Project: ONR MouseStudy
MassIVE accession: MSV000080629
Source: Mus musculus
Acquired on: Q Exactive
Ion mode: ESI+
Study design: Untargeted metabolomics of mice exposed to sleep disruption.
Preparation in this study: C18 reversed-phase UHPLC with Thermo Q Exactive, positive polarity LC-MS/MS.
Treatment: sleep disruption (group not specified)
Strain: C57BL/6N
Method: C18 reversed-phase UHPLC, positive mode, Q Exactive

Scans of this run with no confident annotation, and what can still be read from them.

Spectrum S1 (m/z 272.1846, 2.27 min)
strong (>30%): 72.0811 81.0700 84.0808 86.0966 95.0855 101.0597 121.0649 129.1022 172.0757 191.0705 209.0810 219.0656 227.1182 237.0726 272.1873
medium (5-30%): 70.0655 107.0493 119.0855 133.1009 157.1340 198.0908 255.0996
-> Ion formula probably C14H26NO4+. This scan alone may not settle the call.
Peak formulas, by exact mass: 272.1873 = C14H26NO4+ precursor; 121.0649 = C8H9O+ loss of C6H17NO3; 119.0855 = C9H11+ loss of C5H15NO4; 107.0493 = C7H7O+ loss of C7H19NO3; 101.0597 = C5H9O2+ loss of C9H17NO2; 95.0855 = C7H11+ loss of C7H15NO4; 86.0966 = C5H12N+ loss of C9H14O4; 84.0808 = C5H10N+ loss of C9H16O4; 81.0700 = C6H9+ loss of C8H17NO4; 72.0811 = C4H10N+; 70.0655 = C4H8N+

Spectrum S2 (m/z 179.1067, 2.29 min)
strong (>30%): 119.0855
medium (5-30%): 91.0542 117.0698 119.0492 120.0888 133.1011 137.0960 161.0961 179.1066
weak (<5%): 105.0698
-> Ion C11H15O2+, likely [M+H]+ of C11H14O2; structure open.
Peak formulas, by exact mass: 179.1066 = C11H15O2+ precursor; 161.0961 = C11H13O+ loss of H2O; 137.0960 = C9H13O+ loss of C2H2O; 119.0855 = C9H11+ loss of C2H4O2; 119.0492 = C8H7O+ loss of C3H8O; 117.0698 = C9H9+ loss of C2H6O2; 105.0698 = C8H9+ loss of C3H6O2; 91.0542 = C7H7+ loss of C4H8O2

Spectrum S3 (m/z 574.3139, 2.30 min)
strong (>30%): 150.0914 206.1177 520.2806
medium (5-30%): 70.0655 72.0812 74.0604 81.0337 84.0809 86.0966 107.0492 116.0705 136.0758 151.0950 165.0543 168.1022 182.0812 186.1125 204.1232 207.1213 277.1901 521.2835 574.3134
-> Losses from the precursor: 3 H2O to 520.2806. Small ions: 116.0705 C5H10NO2+, 86.0966 C5H12N+, 84.0809 C5H10N+, 74.0604 C3H8NO+, 72.0812 C4H10N+, 70.0655 C4H8N+. Commonly read as 70.0655 (proline immonium), though other structures fit. Formula candidates: C35H44NO6+, score 0.09. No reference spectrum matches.

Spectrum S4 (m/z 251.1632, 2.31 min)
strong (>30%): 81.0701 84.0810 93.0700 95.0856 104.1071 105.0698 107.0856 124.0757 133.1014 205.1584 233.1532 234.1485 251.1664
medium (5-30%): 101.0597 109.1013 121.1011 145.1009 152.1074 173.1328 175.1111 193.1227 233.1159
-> Losses from the precursor: H2O to 233.1532, CH2O2 to 205.1584. Small ions: 173.1328 C13H17+, 145.1009 C11H13+, 109.1013 C8H13+, 107.0856 C8H11+, 105.0698 C8H9+, 104.1071 C5H14NO+, 95.0856 C7H11+, 93.0700 C7H9+, 84.0810 C5H10N+, 81.0701 C6H9+. Commonly read as 104.1071 (choline), 84.0810 (lysine or pipecolate immonium), though other structures fit. No confident formula. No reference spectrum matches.

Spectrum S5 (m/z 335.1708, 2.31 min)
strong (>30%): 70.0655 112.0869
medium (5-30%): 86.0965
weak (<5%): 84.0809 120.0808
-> Ion formula probably C16H23N4O4+.
Peak formulas, by exact mass: 120.0808 = C8H10N+; 112.0869 = C5H10N3+; 86.0965 = C5H12N+; 84.0809 = C5H10N+; 70.0655 = C4H8N+

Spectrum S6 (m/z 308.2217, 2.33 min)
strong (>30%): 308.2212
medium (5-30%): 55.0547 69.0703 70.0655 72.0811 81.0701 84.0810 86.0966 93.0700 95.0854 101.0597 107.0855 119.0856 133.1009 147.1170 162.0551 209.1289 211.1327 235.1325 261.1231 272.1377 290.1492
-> The ion is C18H30NO3+.
Peak formulas, by exact mass: 308.2212 = C18H30NO3+ precursor; 235.1325 = C14H19O3+ loss of C4H11N; 211.1327 = C12H19O3+ loss of C6H11N; 162.0551 = C9H8NO2+ loss of C9H22O; 147.1170 = C11H15+ loss of C7H15NO3; 119.0856 = C9H11+ loss of C9H19NO3; 107.0855 = C8H11+; 101.0597 = C5H9O2+; 95.0854 = C7H11+; 93.0700 = C7H9+; 86.0966 = C5H12N+; 84.0810 = C5H10N+; 81.0701 = C6H9+; 72.0811 = C4H10N+; 70.0655 = C4H8N+; 69.0703 = C5H9+; 55.0547 = C4H7+

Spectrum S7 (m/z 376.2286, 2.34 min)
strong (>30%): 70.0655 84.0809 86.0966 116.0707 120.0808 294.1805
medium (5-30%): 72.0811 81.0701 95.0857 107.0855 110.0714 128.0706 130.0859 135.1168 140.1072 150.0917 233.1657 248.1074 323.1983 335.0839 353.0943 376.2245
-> Small ions: 150.0917 C9H12NO+, 135.1168 C10H15+, 120.0808 C8H10N+, 116.0707 C5H10NO2+, 107.0855 C8H11+, 95.0857 C7H11+, 86.0966 C5H12N+, 84.0809 C5H10N+, 81.0701 C6H9+, 72.0811 C4H10N+, 70.0655 C4H8N+. Commonly read as 120.0808 (phenylalanine immonium), 86.0966 (leucine or isoleucine immonium), 84.0809 (lysine or pipecolate immonium), though other structures fit. Formula candidates: C25H30NO2+, score 0.08. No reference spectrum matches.

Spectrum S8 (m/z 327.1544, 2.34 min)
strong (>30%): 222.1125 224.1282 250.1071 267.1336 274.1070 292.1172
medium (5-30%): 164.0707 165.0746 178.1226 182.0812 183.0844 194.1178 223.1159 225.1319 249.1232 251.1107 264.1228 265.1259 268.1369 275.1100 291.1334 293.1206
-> Ion formula probably C18H24NaO4+. This ion alone may not settle the call. Some main peaks are unassigned, so the spectrum may be mixed.

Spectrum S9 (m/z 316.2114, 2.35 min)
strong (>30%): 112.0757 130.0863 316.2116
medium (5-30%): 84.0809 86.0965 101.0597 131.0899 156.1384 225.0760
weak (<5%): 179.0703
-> Ion formula probably C16H30NO5+.
Peak formulas, by exact mass: 316.2116 = C16H30NO5+ precursor; 156.1384 = C9H18NO+ loss of C7H12O4; 130.0863 = C6H12NO2+ loss of C10H18O3; 112.0757 = C6H10NO+; 101.0597 = C5H9O2+; 86.0965 = C5H12N+; 84.0809 = C5H10N+

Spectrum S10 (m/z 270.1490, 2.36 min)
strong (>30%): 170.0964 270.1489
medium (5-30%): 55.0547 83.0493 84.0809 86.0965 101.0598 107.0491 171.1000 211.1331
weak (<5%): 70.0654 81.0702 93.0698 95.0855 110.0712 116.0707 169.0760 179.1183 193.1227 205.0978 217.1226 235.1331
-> Ion formula probably C17H20NO2+.
Peak formulas, by exact mass: 270.1489 = C17H20NO2+ precursor; 217.1226 = C14H17O2+ loss of C3H3N; 193.1227 = C12H17O2+ loss of C5H3N; 170.0964 = C12H12N+ loss of C5H8O2; 116.0707 = C5H10NO2+ loss of C12H10; 107.0491 = C7H7O+ loss of C10H13NO; 101.0598 = C5H9O2+ loss of C12H11N; 95.0855 = C7H11+ loss of C10H9NO2; 93.0698 = C7H9+ loss of C10H11NO2; 86.0965 = C5H12N+ loss of C12H8O2; 84.0809 = C5H10N+ loss of C12H10O2; 83.0493 = C5H7O+ loss of C12H13NO; 81.0702 = C6H9+ loss of C11H11NO2; 70.0654 = C4H8N+; 55.0547 = C4H7+
Candidates for C17H20NO2 [M]+, with the chance of each: O=C(O)CCCC[n+]1ccc(Cc2ccccc2)cc1 (in silico) 6%; O=C(O)CCCC[n+]1cccc(Cc2ccccc2)c1 (in silico) 6%; something else 88%

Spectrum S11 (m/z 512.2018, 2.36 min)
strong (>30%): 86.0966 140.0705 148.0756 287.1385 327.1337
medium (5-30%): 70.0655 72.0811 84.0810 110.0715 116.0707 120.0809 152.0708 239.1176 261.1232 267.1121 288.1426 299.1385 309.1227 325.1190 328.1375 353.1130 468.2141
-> Ion formula probably C26H30N3O8+. This scan alone may not settle the call.
Peak formulas, by exact mass: 468.2141 = C25H30N3O6+ loss of CO2; 353.1130 = C19H17N2O5+ loss of C7H13NO3; 327.1337 = C18H19N2O4+ loss of C8H11NO4; 325.1190 = C18H17N2O4+ loss of C8H13NO4; 309.1227 = C18H17N2O3+; 299.1385 = C17H19N2O3+; 287.1385 = C16H19N2O3+; 267.1121 = C16H15N2O2+; 261.1232 = C14H17N2O3+; 239.1176 = C15H15N2O+; 152.0708 = C8H10NO2+; 148.0756 = C9H10NO+; 140.0705 = C7H10NO2+; 120.0809 = C8H10N+; 116.0707 = C5H10NO2+; 110.0715 = C5H8N3+; 86.0966 = C5H12N+; 84.0810 = C5H10N+; 72.0811 = C4H10N+; 70.0655 = C4H8N+

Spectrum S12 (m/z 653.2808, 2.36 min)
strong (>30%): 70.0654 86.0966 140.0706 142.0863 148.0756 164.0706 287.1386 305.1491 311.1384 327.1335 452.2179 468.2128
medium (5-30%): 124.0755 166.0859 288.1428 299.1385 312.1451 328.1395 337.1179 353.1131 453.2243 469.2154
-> Small ions: 86.0966 C5H12N+, 70.0654 C4H8N+. Commonly read as 86.0966 (leucine or isoleucine immonium), 70.0654 (proline immonium), though other structures fit. No confident formula. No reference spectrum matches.

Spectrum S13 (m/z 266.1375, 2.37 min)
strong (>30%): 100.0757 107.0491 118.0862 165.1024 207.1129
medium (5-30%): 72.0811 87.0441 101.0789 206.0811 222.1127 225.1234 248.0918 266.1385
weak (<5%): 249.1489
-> The ion is C14H20NO4+. This scan alone may not settle the call.
Peak formulas, by exact mass: 266.1385 = C14H20NO4+ precursor; 222.1127 = C12H16NO3+ loss of C2H4O; 206.0811 = C11H12NO3+ loss of C3H8O; 118.0862 = C5H12NO2+ loss of C9H8O2; 107.0491 = C7H7O+ loss of C7H13NO3; 100.0757 = C5H10NO+ loss of C9H10O3; 87.0441 = C4H7O2+ loss of C10H13NO2; 72.0811 = C4H10N+ loss of C10H10O4

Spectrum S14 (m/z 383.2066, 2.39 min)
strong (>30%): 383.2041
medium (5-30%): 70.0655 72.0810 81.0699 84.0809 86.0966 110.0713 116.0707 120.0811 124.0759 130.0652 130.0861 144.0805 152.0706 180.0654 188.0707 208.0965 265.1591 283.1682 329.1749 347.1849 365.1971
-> Losses from the precursor: H2O to 365.1971, 2 H2O to 347.1849, 3 H2O to 329.1749. Small ions: 144.0805 C10H10N+, 130.0652 C9H8N+, 120.0811 C8H10N+, 116.0707 C5H10NO2+, 86.0966 C5H12N+, 84.0809 C5H10N+, 81.0699 C6H9+, 72.0810 C4H10N+, 70.0655 C4H8N+. Commonly read as 130.0652 (indole methylene), 120.0811 (phenylalanine immonium), 86.0966 (leucine or isoleucine immonium), though other structures fit. Formula candidates: C21H27N4O3+, score 0.35. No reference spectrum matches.

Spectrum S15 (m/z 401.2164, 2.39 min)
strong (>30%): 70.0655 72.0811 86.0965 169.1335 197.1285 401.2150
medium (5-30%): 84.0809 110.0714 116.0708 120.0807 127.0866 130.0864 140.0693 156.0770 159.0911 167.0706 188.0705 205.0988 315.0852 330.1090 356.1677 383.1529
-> Small ions: 159.0911 C10H11N2+, 120.0807 C8H10N+, 116.0708 C5H10NO2+, 86.0965 C5H12N+, 84.0809 C5H10N+, 72.0811 C4H10N+, 70.0655 C4H8N+. Commonly read as 86.0965 (leucine or isoleucine immonium), 84.0809 (lysine or pipecolate immonium), 70.0655 (proline immonium), though other structures fit. No confident formula. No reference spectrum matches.

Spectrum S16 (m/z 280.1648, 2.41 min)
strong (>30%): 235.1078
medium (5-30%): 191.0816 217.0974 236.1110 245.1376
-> Ion formula probably C14H22N3O3+.
Peak formulas, by exact mass: 235.1078 = C12H15N2O3+ loss of C2H7N; 217.0974 = C12H13N2O2+ loss of C2H9NO; 191.0816 = C10H11N2O2+ loss of C4H11NO

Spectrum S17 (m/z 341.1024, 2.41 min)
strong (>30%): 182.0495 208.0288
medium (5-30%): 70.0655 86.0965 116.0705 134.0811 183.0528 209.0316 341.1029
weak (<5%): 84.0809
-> Small ions: 134.0811 C5H12NO3+, 116.0705 C5H10NO2+, 86.0965 C5H12N+, 70.0655 C4H8N+. No confident formula. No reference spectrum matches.

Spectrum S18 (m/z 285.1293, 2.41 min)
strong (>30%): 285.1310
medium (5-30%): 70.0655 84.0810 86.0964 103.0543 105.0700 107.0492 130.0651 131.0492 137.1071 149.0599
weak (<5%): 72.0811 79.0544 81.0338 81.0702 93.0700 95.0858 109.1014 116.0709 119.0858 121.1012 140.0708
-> Small ions: 119.0858 C9H11+, 116.0709 C5H10NO2+, 109.1014 C8H13+, 105.0700 C8H9+, 103.0543 C8H7+, 95.0858 C7H11+, 93.0700 C7H9+, 84.0810 C5H10N+, 81.0702 C6H9+, 79.0544 C6H7+, 72.0811 C4H10N+, 70.0655 C4H8N+. Commonly read as 84.0810 (lysine or pipecolate immonium), 70.0655 (proline immonium), though other structures fit. No confident formula. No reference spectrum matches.

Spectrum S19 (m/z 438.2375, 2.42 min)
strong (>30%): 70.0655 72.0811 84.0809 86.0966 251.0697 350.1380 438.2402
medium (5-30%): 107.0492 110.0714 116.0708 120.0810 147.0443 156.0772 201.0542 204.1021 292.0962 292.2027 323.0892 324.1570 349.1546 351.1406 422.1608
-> Ion C25H32N3O4+, likely [M+H]+ of C25H31N3O4; structure open. This scan alone may not settle the call.
Peak formulas, by exact mass: 438.2402 = C25H32N3O4+ precursor; 350.1380 = C21H20NO4+ loss of C4H12N2; 349.1546 = C21H21N2O3+ loss of C4H11NO; 292.2027 = C16H26N3O2+ loss of C9H6O2; 292.0962 = C18H14NO3+ loss of C7H18N2O; 251.0697 = C16H11O3+ loss of C9H21N3O; 204.1021 = C12H14NO2+; 201.0542 = C12H9O3+; 156.0772 = C6H10N3O2+; 147.0443 = C9H7O2+; 120.0810 = C8H10N+; 116.0708 = C5H10NO2+; 110.0714 = C5H8N3+; 107.0492 = C7H7O+; 86.0966 = C5H12N+; 84.0809 = C5H10N+; 72.0811 = C4H10N+; 70.0655 = C4H8N+
Candidates for C25H31N3O4 [M+H]+, with the chance of each: Lunarine, O=C1CCC23C=CC(=O)NCCCCNCCCNC(=O)C=Cc4ccc(c2c4)OC3C1 17%; Dicoumaroyl Spermidine, O=C(C=Cc1ccc(O)cc1)NCCCCNCCCNC(=O)C=Cc1ccc(O)cc1 13%; O=C1CCC23C=CC(=O)NCCCNCCCCNC(=O)C=Cc4ccc(c2c4)OC3C1 3%; something else 67%

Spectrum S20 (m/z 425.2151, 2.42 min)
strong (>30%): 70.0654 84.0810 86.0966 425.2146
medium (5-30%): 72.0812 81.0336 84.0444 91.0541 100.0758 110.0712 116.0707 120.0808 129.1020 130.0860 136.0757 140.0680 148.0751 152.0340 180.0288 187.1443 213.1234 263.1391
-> Small ions: 120.0808 C8H10N+, 116.0707 C5H10NO2+, 91.0541 C7H7+, 86.0966 C5H12N+, 84.0810 C5H10N+, 84.0444 C4H6NO+, 72.0812 C4H10N+, 70.0654 C4H8N+. Commonly read as 120.0808 (phenylalanine immonium), 86.0966 (leucine or isoleucine immonium), 84.0810 (lysine or pipecolate immonium), though other structures fit. No confident formula. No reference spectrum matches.

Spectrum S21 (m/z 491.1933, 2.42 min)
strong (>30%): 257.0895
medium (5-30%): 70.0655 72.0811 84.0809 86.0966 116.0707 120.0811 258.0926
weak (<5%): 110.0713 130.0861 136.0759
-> Ion formula probably C24H28N4NaO6+.
Peak formulas, by exact mass: 136.0759 = C8H10NO+; 130.0861 = C6H12NO2+; 120.0811 = C8H10N+; 116.0707 = C5H10NO2+; 110.0713 = C5H8N3+; 86.0966 = C5H12N+; 84.0809 = C5H10N+; 72.0811 = C4H10N+; 70.0655 = C4H8N+

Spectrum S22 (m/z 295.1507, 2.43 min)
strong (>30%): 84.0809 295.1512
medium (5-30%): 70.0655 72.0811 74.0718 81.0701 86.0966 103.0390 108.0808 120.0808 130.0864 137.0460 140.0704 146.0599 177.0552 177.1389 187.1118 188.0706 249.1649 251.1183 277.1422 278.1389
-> Formula candidates: C12H19N6O3+, score 0.57. If right, neutral C12H18N6O3, [M+H]+. Under C12H19N6O3+: main product ions: 277.1422 C12H17N6O2+, 146.0599 C9H8NO+, 140.0704 C7H10NO2+, 137.0460 C5H5N4O+, 130.0864 C6H12NO2+, 120.0808 C8H10N+, 108.0808 C7H10N+, 103.0390 C4H7O3+, 86.0966 C5H12N+, 84.0809 C5H10N+, 81.0701 C6H9+, 72.0811 C4H10N+, 70.0655 C4H8N+. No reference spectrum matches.
